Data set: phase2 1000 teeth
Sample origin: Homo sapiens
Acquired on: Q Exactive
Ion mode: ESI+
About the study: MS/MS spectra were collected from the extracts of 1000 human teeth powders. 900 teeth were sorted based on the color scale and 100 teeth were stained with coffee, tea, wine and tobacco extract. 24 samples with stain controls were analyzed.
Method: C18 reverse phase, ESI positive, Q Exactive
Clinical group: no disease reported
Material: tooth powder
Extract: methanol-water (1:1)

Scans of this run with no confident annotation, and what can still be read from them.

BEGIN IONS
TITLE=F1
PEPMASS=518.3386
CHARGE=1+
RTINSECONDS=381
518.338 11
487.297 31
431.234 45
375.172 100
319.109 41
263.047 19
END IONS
Losses from the precursor: CH5N to 487.297. Ranked ion formulas (unconfirmed): C30H49NO4P+, score 0.35.

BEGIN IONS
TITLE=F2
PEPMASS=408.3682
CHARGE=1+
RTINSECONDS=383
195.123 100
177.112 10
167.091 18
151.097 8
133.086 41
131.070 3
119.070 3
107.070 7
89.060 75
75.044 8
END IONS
Tentatively 2-[2-[2-(2-tetradecoxyethoxy)ethoxy]ethoxy]ethanol, CCCCCCCCCCCCCCOCCOCCOCCOCCO or a related isomer (C22H46O5, [M+NH4]+). Class: Organooxygen compounds. A better scan would help confirm this.
Fragment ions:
  75.044 C3H7O2+
  107.070 C4H11O3+
  151.097 C6H15O4+
  167.091 C6H15O5+
  195.123 C8H19O5+
Structure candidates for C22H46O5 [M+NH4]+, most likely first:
  0.59 2-[2-[2-(2-tetradecoxyethoxy)ethoxy]ethoxy]ethanol, CCCCCCCCCCCCCCOCCOCCOCCOCCO
  0.41 other

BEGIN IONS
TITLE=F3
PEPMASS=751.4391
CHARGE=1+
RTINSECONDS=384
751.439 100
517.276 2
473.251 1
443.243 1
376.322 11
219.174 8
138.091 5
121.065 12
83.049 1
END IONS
Likely formula C42H64O10 ([M+Na]+, ion C42H64NaO10+). This ion alone may not settle the call.
Fragment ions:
  83.049 C5H7O+
  121.065 C8H9O+
  219.174 C15H23O+
  443.243 C26H35O6+
  473.251 C25H38NaO7+
  517.276 C27H42NaO8+
  751.439 C42H64NaO10+ (precursor)

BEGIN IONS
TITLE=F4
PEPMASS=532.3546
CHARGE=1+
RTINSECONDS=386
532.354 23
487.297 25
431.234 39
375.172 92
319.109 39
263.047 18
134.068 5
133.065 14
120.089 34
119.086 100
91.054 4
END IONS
Losses from the precursor: C2H7N to 487.297. Low-mass fragments fit 119.086 C9H11+.

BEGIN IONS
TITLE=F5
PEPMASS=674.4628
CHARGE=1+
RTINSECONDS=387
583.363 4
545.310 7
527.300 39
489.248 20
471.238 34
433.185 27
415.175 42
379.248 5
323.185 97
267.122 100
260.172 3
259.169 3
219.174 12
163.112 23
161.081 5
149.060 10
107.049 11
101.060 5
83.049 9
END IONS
Likely CC(C)(C)c1cc(CCC(=O)OCC(CO)(CO)COC(=O)CCc2cc(C(C)(C)C)c(O)c(C(C)(C)C)c2)cc(C(C)(C)C)c1O (C39H60O8, [M+NH4]+). Class: Benzene and substituted derivatives.
Fragment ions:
  83.049 C5H7O+
  101.060 C5H9O2+
  107.049 C7H7O+ hydroxybenzyl
  149.060 C9H9O2+
  161.081 C7H13O4+
  163.112 C11H15O+
  219.174 C15H23O+ (piece *Cc1cc(C(C)(C)C)c(O)c(C(C)(C)C)c1)
  267.122 C14H19O5+
  323.185 C18H27O5+
  379.248 C22H35O5+
  433.185 C23H29O8+
  489.248 C27H37O8+
  545.310 C31H45O8+
Structure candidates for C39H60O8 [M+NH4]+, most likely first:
  0.77 CC(C)(C)c1cc(CCC(=O)OCC(CO)(CO)COC(=O)CCc2cc(C(C)(C)C)c(O)c(C(C)(C)C)c2)cc(C(C)(C)C)c1O
  0.23 other

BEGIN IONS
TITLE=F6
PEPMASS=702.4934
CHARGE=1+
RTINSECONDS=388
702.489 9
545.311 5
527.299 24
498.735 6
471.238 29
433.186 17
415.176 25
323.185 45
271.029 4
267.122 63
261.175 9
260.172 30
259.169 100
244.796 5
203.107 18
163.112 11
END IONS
Likely formula C41H64O8 ([M+NH4]+, ion C41H68NO8+). A better scan would help confirm this.
Fragment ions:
  163.112 C11H15O+
  203.107 C13H15O2+
  259.169 C17H23O2+
  267.122 C14H19O5+
  323.185 C18H27O5+
  433.186 C23H29O8+
  545.311 C31H45O8+
  702.489 C41H68NO8+ (precursor)

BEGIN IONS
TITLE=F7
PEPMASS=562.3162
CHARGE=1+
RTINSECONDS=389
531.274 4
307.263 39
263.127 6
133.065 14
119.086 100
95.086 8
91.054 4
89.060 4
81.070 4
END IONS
Ranked ion formulas (unconfirmed): C34H44NO6+, score 0.80. Under C34H44NO6+: peaks explained: 531.274 C33H39O6+, 307.263 C20H35O2+, 263.127 C15H19O4+, 133.065 C9H9O+, 119.086 C9H11+, 95.086 C7H11+, 81.070 C6H9+.

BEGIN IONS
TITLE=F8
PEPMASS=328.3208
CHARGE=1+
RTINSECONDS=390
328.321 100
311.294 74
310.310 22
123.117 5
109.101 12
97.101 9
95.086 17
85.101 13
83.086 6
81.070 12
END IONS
Likely NAE 18:0, CCCCCCCCCCCCCCCCCC(=O)NCCO or a close isomer (C20H41NO2, [M+H]+).
Fragment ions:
  81.070 C6H9+
  83.086 C6H11+
  85.101 C6H13+
  95.086 C7H11+
  97.101 C7H13+
  109.101 C8H13+
  123.117 C9H15+
  310.310 C20H40NO+ (loss of H2O)
  311.294 C20H39O2+ (loss of NH3)
  328.321 C20H42NO2+ (precursor)
Structure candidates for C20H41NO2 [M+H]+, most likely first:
  0.82 NAE 18:0, CCCCCCCCCCCCCCCCCC(=O)NCCO
  0.18 other

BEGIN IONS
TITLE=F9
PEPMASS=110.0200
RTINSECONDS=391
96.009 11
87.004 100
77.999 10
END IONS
Likely magnesium adduct ion: MgC2H4N3O+.

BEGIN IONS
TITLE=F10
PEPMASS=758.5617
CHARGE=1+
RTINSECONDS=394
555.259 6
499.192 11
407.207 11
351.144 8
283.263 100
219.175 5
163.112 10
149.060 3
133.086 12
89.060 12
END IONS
Tentatively CCCCCCCCCCCCCCCC(=O)OCCOCCOCCOCCOCCOCCOCCOCCOCCOCCOCCO or a related isomer (C38H76O13, [M+NH4]+). A better scan would help confirm this.
Fragment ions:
  89.060 C4H9O2+
  133.086 C6H13O3+
  163.112 C11H15O+
  219.175 C15H23O+
  283.263 C18H35O2+
  351.144 C18H23O7+
  407.207 C22H31O7+
Structure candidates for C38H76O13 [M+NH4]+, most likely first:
  0.70 CCCCCCCCCCCCCCCC(=O)OCCOCCOCCOCCOCCOCCOCCOCCOCCOCCOCCO
  0.30 other

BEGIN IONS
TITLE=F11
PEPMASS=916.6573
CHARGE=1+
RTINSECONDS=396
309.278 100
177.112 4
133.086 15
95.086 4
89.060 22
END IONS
Likely CCCCCCCCC=CCCCCCCCC(=O)OCCOCCOCCOCCOCCOCCOCCOCCOCCOCCOCCOCCOCCOCCO or a close isomer (C46H90O16, [M+NH4]+).
Fragment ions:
  89.060 C4H9O2+
  133.086 C6H13O3+
  309.278 C20H37O2+
Structure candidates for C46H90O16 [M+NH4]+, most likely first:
  0.75 CCCCCCCCC=CCCCCCCCC(=O)OCCOCCOCCOCCOCCOCCOCCOCCOCCOCCOCCOCCOCCOCCO
  0.25 other

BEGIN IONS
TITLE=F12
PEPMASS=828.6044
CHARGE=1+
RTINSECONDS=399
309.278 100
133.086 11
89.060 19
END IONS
Tentatively CCCCCCCCC=CCCCCCCCC(=O)OCCOCCOCCOCCOCCOCCOCCOCCOCCOCCOCCOCCO or a related isomer (C42H82O14, [M+NH4]+).
Fragment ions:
  89.060 C4H9O2+
  133.086 C6H13O3+
  309.278 C20H37O2+
Structure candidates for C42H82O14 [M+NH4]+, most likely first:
  0.68 CCCCCCCCC=CCCCCCCCC(=O)OCCOCCOCCOCCOCCOCCOCCOCCOCCOCCOCCOCCO
  0.32 other

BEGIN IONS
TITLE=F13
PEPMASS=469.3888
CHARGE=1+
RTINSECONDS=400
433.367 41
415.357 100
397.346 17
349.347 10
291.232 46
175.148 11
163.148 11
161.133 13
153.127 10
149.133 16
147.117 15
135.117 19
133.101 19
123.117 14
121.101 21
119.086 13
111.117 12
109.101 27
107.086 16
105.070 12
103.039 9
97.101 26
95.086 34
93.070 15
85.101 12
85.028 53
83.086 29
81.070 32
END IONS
Tentative composition C28H53O5+. A better scan would help confirm this.
Fragment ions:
  81.070 C6H9+
  83.086 C6H11+
  85.028 C4H5O2+
  85.101 C6H13+
  93.070 C7H9+
  95.086 C7H11+
  97.101 C7H13+
  103.039 C4H7O3+
  105.070 C8H9+
  107.086 C8H11+
  109.101 C8H13+
  111.117 C8H15+
  119.086 C9H11+
  121.101 C9H13+
  123.117 C9H15+
  133.101 C10H13+
  135.117 C10H15+
  147.117 C11H15+
  149.133 C11H17+
  153.127 C10H17O+
  161.133 C12H17+
  163.148 C12H19+
  175.148 C13H19+
  349.347 C24H45O+
  397.346 C28H45O+ (loss of H8O4)
  415.357 C28H47O2+ (loss of 3 H2O)
  433.367 C28H49O3+ (loss of 2 H2O)

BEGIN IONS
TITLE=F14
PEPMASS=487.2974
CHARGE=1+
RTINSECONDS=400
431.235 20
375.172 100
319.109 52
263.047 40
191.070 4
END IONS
[M+H]+ of C29H43O4P; best candidate, uncertain: CC(C)(C)c1cc2c(c(C(C)(C)C)c1)OP(=O)(O)Oc1c(cc(C(C)(C)C)cc1C(C)(C)C)C2. Class: Organic phosphoric acids and derivatives.
Fragment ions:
  263.047 C13H12O4P+
  319.109 C17H20O4P+
  375.172 C21H28O4P+
  431.235 C25H36O4P+ (loss of C4H8)
Structure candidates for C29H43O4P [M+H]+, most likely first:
  0.54 CC(C)(C)c1cc2c(c(C(C)(C)C)c1)OP(=O)(O)Oc1c(cc(C(C)(C)C)cc1C(C)(C)C)C2
  0.04 CC(C)(C)c1ccc2c(C(C)(C)C)c1Cc1c(C(C)(C)C)ccc(c1C(C)(C)C)OP(=O)(O)O2
  0.04 COP1(=O)Oc2c(cc(C(C)(C)C)cc2C(C)(C)C)-c2cc(C(C)(C)C)cc(C(C)(C)C)c2O1
  0.04 CC(C)(C)c1cc2c(c(C(C)(C)C)c1)Cc1c(cc(C(C)(C)C)cc1C(C)(C)C)OP(=O)(O)O2
  0.34 other

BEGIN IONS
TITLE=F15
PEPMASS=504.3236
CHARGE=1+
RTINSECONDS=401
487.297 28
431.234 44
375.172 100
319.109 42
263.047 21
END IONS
[M+NH4]+ of C29H43O4P; best candidate, uncertain: CC(C)(C)c1cc2c(c(C(C)(C)C)c1)OP(=O)(O)Oc1c(cc(C(C)(C)C)cc1C(C)(C)C)C2.
Fragment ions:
  263.047 C13H12O4P+
  319.109 C17H20O4P+
  375.172 C21H28O4P+
  431.234 C25H36O4P+ (loss of C4H11N)
  487.297 C29H44O4P+ (loss of NH3)
Structure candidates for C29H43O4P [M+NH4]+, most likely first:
  0.63 CC(C)(C)c1cc2c(c(C(C)(C)C)c1)OP(=O)(O)Oc1c(cc(C(C)(C)C)cc1C(C)(C)C)C2
  0.37 other

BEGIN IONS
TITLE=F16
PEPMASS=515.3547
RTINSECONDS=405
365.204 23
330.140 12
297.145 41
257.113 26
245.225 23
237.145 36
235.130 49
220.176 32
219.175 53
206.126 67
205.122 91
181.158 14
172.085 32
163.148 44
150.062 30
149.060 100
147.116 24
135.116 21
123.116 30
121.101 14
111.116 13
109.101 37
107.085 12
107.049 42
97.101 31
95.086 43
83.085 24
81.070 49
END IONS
Low-mass fragments fit 163.148 C12H19+, 135.116 C10H15+, 121.101 C9H13+, 111.116 C8H15+, 109.101 C8H13+, 107.049 C7H7O+, 97.101 C7H13+, 95.086 C7H11+, 83.085 C6H11+, 81.070 C6H9+.

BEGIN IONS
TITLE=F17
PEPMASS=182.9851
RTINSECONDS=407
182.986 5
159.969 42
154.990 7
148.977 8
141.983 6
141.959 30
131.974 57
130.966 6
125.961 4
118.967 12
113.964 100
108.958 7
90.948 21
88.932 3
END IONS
Likely inorganic or metal-containing ion.

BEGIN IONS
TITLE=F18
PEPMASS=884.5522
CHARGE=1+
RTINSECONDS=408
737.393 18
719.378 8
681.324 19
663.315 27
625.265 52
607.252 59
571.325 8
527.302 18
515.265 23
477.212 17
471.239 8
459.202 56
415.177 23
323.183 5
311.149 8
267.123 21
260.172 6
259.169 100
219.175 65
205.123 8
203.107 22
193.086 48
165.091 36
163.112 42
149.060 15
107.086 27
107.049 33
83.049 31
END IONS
Tentative composition C50H78NO12+.
Fragment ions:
  83.049 C5H7O+
  107.049 C7H7O+
  107.086 C8H11+
  149.060 C9H9O2+
  163.112 C11H15O+
  165.091 C10H13O2+
  193.086 C11H13O3+
  203.107 C13H15O2+
  205.123 C13H17O2+
  219.175 C15H23O+
  259.169 C17H23O2+
  267.123 C14H19O5+
  311.149 C16H23O6+
  415.177 C26H25NO4+•
  459.202 C25H31O8+
  471.239 C27H35O7+
  477.212 C25H33O9+
  515.265 C29H39O8+
  527.302 C31H43O7+
  571.325 C33H47O8+

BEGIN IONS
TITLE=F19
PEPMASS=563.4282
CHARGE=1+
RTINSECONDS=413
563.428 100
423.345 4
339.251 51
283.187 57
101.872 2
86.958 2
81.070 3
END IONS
Tentative composition C32H60NaO6+.
Fragment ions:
  81.070 C6H9+
  283.187 C14H28NaO4+
  339.251 C18H36NaO4+
  423.345 C24H48NaO4+
  563.428 C32H60NaO6+ (precursor)
